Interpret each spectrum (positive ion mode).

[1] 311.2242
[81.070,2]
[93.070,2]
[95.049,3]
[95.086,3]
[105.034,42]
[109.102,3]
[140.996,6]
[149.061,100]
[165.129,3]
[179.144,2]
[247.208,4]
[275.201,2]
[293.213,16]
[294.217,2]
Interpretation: Ion formula C18H31O4+; adduct and structure open. A better scan would help confirm this. RT = 6.3 min.
Peak formulas, by exact mass: 105.034: C7H5O+; 149.061: C9H9O2+; 247.208: C17H27O+ loss of CH2O2 + H2O; 293.213: C18H29O3+ loss of H2O

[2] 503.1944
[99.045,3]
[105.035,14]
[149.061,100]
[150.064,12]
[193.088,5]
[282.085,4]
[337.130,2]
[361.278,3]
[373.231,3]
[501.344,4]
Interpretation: Likely formula C26H30O10 ([M+H]+, ion C26H31O10+). A better scan would help confirm this. RT = 6.2 min.
Peak formulas, by exact mass: 105.035: C7H5O+; 149.061: C9H9O2+; 193.088: C11H13O3+
Ranked candidates for C26H30O10 [M+H]+: O=C(CCC(=O)OCCOCCOC(=O)c1ccccc1)OCCOCCOC(=O)c1ccccc1 (in silico) 0.20; none of these 0.80

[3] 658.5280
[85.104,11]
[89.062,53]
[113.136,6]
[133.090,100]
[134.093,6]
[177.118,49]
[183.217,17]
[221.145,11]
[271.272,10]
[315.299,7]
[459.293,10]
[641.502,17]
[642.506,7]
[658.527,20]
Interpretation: Ion formula probably C37H72NO8+. This spectrum alone may not be enough to confirm it. Some main peaks are unassigned, so the spectrum may be mixed. RT = 7.6 min

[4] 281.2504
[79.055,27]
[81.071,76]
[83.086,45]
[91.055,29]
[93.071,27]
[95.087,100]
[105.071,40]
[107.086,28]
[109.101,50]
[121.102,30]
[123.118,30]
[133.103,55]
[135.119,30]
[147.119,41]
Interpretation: Ion formula probably C18H33O2+. RT = 6.1 min.
Peak formulas, by exact mass: 79.055: C6H7+; 81.071: C6H9+; 83.086: C6H11+; 91.055: C7H7+; 93.071: C7H9+; 95.087: C7H11+; 105.071: C8H9+; 107.086: C8H11+; 109.101: C8H13+; 121.102: C9H13+; 123.118: C9H15+; 133.103: C10H13+; 135.119: C10H15+

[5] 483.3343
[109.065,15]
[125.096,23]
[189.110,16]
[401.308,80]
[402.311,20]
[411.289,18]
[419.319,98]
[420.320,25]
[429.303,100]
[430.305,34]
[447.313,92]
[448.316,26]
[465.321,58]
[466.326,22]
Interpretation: Likely formula C27H46O7 ([M+H]+, ion C27H47O7+). RT = 6.4 min.
Peak formulas, by exact mass: 109.065: C7H9O+; 125.096: C8H13O+; 189.110: C9H17O4+; 401.308: C26H41O3+ loss of CH6O4; 411.289: C27H39O3+ loss of H8O4; 419.319: C26H43O4+ loss of CH2O2 + H2O; 429.303: C27H41O4+ loss of 3 H2O; 447.313: C27H43O5+ loss of 2 H2O; 465.321: C27H45O6+ loss of H2O

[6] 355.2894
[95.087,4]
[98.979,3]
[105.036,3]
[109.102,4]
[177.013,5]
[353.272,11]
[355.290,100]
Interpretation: Fragments with one fitting formula: 109.102 C8H13+, 95.087 C7H11+. RT = 7.9 min

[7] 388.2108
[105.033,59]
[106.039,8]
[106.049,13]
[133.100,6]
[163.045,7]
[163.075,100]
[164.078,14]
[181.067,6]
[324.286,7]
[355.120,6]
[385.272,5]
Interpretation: Ion formula probably C22H30NO5+. RT = 6.8 min.
Peak formulas, by exact mass: 105.033: C7H5O+; 133.100: C10H13+; 163.075: C10H11O2+

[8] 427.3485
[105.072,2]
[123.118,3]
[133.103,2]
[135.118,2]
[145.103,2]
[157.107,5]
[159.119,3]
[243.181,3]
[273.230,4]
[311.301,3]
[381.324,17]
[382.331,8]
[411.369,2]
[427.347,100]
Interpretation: Losses from the precursor: CH3NO to 382.331. Fragments with one fitting formula: 135.118 C10H15+, 123.118 C9H15+. RT = 8.0 min

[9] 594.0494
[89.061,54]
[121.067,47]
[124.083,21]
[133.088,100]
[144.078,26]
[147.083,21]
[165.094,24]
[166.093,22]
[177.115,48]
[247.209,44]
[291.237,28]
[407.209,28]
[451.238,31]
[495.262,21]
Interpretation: Fragments with one fitting formula: 89.061 C4H9O2+. Possible markers: 89.061 (polyethylene glycol unit). RT = 6.9 min

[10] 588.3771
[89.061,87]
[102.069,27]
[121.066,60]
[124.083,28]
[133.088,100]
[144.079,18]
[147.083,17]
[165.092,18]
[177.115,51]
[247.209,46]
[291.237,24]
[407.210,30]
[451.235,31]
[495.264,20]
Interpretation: Fragments with one fitting formula: 89.061 C4H9O2+. Possible markers: 89.061 (polyethylene glycol unit). RT = 6.9 min

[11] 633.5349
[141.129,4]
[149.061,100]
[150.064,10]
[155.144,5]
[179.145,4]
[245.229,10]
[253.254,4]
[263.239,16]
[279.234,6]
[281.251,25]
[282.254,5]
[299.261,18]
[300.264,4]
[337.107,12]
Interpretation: Ion formula probably C36H73O8+. A better scan would help confirm this. RT = 6.1 min.
Peak formulas, by exact mass: 149.061: C9H9O2+; 155.144: C10H19O+; 245.229: C18H29+; 253.254: C17H33O+; 263.239: C18H31O+; 279.234: C18H31O2+; 281.251: C18H33O2+; 299.261: C18H35O3+
Ranked candidates for C18H36O4 [2M+H]+: 9,10-Dihydroxystearic acid, CCCCCCCCC(O)C(O)CCCCCCCC(=O)O 0.30; 1-[(2S,5R)-5-ethyloxolan-2-yl]dodecane-1,4,5-triol, CCCCCCCC(O)C(O)CCC(O)C1CCC(CC)O1 0.03; none of these 0.67

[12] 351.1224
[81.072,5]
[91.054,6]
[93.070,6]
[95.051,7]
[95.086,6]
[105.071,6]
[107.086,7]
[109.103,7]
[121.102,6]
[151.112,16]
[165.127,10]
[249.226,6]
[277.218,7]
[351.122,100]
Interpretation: Ion formula C21H19O5+; adduct and structure open. A better scan would help confirm this. RT = 6.3 min

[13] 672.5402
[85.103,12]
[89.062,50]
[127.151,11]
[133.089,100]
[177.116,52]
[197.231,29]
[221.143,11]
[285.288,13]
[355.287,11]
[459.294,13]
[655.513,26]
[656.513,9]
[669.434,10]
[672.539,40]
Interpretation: Losses from the precursor: NH3 to 655.513. Formula candidates: C38H74NO8+ (score 0.65, explains 67%). If C38H74NO8+: assigned ions: 656.513 C37H70NO8+, 655.513 C38H71O8+, 459.294 C24H43O8+, 85.103 C6H13+. RT = 7.8 min

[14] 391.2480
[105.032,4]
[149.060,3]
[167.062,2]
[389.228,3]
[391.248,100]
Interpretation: A weak lead: MG 18:3;O, C21H36O5, [M+Na]+. This ion alone may not settle the call. RT = 6.3 min.
Peak formulas, by exact mass: 149.060: C9H9O2+; 391.248: C21H36NaO5+ (precursor)

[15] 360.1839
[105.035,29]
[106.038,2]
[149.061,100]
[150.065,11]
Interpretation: Ion formula probably C20H26NO5+. RT = 6.0 min.
Peak formulas, by exact mass: 105.035: C7H5O+; 149.061: C9H9O2+

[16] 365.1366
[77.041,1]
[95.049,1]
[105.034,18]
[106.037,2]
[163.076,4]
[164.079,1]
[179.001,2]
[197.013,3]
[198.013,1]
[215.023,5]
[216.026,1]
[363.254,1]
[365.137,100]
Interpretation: Tentatively Di(propylene glycol) dibenzoate, CC(COCC(C)OC(=O)c1ccccc1)OC(=O)c1ccccc1 (C20H22O5, [M+Na]+). RT = 6.6 min.
Peak formulas, by exact mass: 95.049: C6H7O+; 105.034: C7H5O+; 163.076: C10H11O2+; 365.137: C20H22NaO5+ (precursor)
Ranked candidates for C20H22O5 [M+Na]+: Di(propylene glycol) dibenzoate, CC(COCC(C)OC(=O)c1ccccc1)OC(=O)c1ccccc1 0.55; 2-(2-benzoyloxypropoxy)propyl benzoate, CC(COC(=O)c1ccccc1)OCC(C)OC(=O)c1ccccc1 0.16; 2-(1-benzoyloxypropan-2-yloxy)propyl benzoate, CC(COC(=O)c1ccccc1)OC(C)COC(=O)c1ccccc1 0.07; none of these 0.22

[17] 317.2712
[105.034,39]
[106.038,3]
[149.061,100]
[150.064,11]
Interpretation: Likely formula C18H36O4 ([M+H]+, ion C18H37O4+). RT = 6.2 min

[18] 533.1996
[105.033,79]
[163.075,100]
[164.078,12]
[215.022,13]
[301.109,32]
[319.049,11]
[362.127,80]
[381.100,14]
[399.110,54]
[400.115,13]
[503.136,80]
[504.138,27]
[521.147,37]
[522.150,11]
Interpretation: Ion formula probably C26H26FN8O4+. This spectrum alone may not be enough to confirm it. RT = 6.8 min.
Ranked candidates for C26H25FN8O4 [M+H]+: C#CCN(Cc1cc2c(=O)[nH]c(C)nc2cc1C)c1ccc(C(=O)NC(CCc2nn[nH]n2)C(=O)O)c(F)c1 0.50; none of these 0.50

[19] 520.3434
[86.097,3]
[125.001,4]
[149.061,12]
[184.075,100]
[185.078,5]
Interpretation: Likely formula C26H50NO7P ([M+H]+, ion C26H51NO7P+). Likely class: Glycerophospholipids. RT = 6.2 min.
Peak formulas, by exact mass: 149.061: C9H9O2+

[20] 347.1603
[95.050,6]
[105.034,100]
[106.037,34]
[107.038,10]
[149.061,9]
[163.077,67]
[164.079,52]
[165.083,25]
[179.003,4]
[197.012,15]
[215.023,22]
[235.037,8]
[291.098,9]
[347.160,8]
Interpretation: Ion formula probably C14H29NaO6P+. A better scan would help confirm this. RT = 6.6 min.
Peak formulas, by exact mass: 95.050: C6H7O+; 105.034: C7H5O+; 149.061: C9H9O2+; 163.077: C10H11O2+; 235.037: C6H13NaO6P+; 291.098: C10H21NaO6P+ loss of C4H8; 347.160: C14H29NaO6P+ (precursor)

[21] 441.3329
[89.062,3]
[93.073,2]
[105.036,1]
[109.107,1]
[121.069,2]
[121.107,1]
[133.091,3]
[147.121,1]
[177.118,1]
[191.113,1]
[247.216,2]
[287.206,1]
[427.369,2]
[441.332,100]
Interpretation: Ion formula probably C24H45N2O5+. A better scan would help confirm this. RT = 7.1 min

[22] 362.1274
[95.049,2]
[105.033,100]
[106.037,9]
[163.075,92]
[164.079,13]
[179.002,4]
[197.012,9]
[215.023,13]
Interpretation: Formula candidates: C17H21N3O4P+ (score 0.12, explains 95%). RT = 6.8 min

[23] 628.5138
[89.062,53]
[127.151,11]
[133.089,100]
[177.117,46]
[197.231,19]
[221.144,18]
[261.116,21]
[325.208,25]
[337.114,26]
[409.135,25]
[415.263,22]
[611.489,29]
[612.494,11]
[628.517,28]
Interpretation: Losses from the precursor: NH3 to 611.489. RT = 7.8 min

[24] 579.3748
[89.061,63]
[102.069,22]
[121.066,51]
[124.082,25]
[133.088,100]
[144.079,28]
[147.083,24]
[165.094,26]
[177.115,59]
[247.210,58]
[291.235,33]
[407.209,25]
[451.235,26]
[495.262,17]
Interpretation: Fragments with one fitting formula: 89.061 C4H9O2+. Possible markers: 89.061 (polyethylene glycol unit). RT = 6.9 min

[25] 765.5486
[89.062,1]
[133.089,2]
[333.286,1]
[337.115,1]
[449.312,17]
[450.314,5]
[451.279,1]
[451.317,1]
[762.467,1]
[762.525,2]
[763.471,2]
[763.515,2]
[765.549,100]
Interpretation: Ion formula probably C42H79NaO8P+. This ion alone may not settle the call. RT = 8.0 min

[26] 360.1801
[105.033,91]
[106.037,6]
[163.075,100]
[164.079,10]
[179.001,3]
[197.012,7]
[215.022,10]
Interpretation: Tentatively Di(propylene glycol) dibenzoate, CC(COCC(C)OC(=O)c1ccccc1)OC(=O)c1ccccc1 (C20H22O5, [M+NH4]+). RT = 6.8 min.
Peak formulas, by exact mass: 105.033: C7H5O+; 163.075: C10H11O2+
Ranked candidates for C20H22O5 [M+NH4]+: Di(propylene glycol) dibenzoate, CC(COCC(C)OC(=O)c1ccccc1)OC(=O)c1ccccc1 0.62; 2-(2-benzoyloxypropoxy)propyl benzoate, CC(COC(=O)c1ccccc1)OCC(C)OC(=O)c1ccccc1 0.14; 2-(1-benzoyloxypropan-2-yloxy)propyl benzoate, CC(COC(=O)c1ccccc1)OC(C)COC(=O)c1ccccc1 0.06; 3-(3-benzoyloxypropoxy)propyl benzoate, O=C(OCCCOCCCOC(=O)c1ccccc1)c1ccccc1 0.04; none of these 0.14

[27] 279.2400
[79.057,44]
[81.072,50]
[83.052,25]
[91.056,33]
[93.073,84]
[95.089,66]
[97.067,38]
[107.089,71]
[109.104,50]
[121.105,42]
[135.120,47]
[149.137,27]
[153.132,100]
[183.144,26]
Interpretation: Unassigned. RT = 7.1 min

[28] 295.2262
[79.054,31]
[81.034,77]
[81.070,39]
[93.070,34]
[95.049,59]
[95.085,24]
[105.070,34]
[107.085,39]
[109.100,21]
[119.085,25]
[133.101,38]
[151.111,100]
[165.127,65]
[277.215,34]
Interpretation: Likely the lipid FA 18:3;O (C18H30O3, [M+H]+). RT = 6.8 min.
Peak formulas, by exact mass: 79.054: C6H7+; 81.034: C5H5O+; 81.070: C6H9+; 93.070: C7H9+; 95.049: C6H7O+; 95.085: C7H11+; 105.070: C8H9+; 107.085: C8H11+; 109.100: C8H13+; 119.085: C9H11+; 133.101: C10H13+; 151.111: C10H15O+; 165.127: C11H17O+; 277.215: C18H29O2+ loss of H2O

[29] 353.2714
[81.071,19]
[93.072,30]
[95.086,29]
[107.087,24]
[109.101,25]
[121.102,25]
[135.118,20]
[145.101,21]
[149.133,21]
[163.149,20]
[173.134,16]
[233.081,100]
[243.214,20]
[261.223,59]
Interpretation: Ion formula C21H37O4+; adduct and structure open. RT = 6.2 min.
Peak formulas, by exact mass: 81.071: C6H9+; 93.072: C7H9+; 95.086: C7H11+; 107.087: C8H11+; 109.101: C8H13+; 121.102: C9H13+; 135.118: C10H15+; 145.101: C11H13+; 149.133: C11H17+; 163.149: C12H19+; 173.134: C13H17+; 243.214: C18H27+; 261.223: C18H29O+ loss of C3H8O3

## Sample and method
Organism: Homo sapiens
Mass spectrometer: maXis
Preparation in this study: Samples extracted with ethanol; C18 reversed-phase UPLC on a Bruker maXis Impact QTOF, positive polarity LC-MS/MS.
Material: oral cavity swab
Method: C18 RP-UPLC maXis Impact positive mode
Clinical group: healthy late preterm infant
